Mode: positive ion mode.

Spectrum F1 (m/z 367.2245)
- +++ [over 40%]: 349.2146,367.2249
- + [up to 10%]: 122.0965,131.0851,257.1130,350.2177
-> Best ion formula, uncertain: C22H32NaO3+. A better scan would help confirm this. Estimated probability 0.82. tR 6.5 min.
Fragment ions: m/z 131.0851 C10H11+; m/z 349.2146 C22H30NaO2+; m/z 367.2249 precursor

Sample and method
Organism: Mus musculus
Instrument: Q Exactive
Preparation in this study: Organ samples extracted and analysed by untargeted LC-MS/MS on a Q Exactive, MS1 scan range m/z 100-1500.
Run details: material: spleen; sex: female
Study: ABX 3D Mouse Plates 22-28
Accession: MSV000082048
